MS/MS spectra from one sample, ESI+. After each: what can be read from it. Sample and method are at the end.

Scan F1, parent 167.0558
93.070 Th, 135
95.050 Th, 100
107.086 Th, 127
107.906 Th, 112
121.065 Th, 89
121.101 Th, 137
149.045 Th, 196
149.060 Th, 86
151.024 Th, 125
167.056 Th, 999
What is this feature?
Best ion formula, uncertain: C6H15OS2+. Eluted at 19 s.

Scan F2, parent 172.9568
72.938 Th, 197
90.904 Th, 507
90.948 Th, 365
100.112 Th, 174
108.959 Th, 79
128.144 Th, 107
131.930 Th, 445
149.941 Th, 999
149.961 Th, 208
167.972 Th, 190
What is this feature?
Likely inorganic or metal-containing ion. Eluted at 20 s.

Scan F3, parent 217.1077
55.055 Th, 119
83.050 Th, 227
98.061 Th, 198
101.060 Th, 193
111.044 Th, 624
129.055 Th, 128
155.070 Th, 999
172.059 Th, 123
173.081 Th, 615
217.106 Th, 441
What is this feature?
Ion C10H17O5+, likely [M+H]+ of C10H16O5; structure open. Eluted at 18 s.
Assigned peaks: 55.055: C4H7+ | 83.050: C5H7O+ | 101.060: C5H9O2+ | 111.044: C6H7O2+ | 129.055: C6H9O3+ | 155.070: C8H11O3+ | 173.081: C8H13O4+ | 217.106: precursor
Structure candidates, most likely first: Lactone G (AA-DEG), O=C1CCCCC(=O)OCCOCCO1 as [M+H]+, p=21% | bis(2-hydroxyethyl) hexanedioate, O=C(CCCCC(=O)OCCO)OCCO as [M+H-H2O]+, p=6% | none of these, p=73%

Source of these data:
Instrument: Q Exactive HF
Preparation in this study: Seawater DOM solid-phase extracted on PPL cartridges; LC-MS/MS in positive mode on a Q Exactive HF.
Run type: pooled QC
Method: LC-MS/MS positive mode, Q Exactive HF
Title: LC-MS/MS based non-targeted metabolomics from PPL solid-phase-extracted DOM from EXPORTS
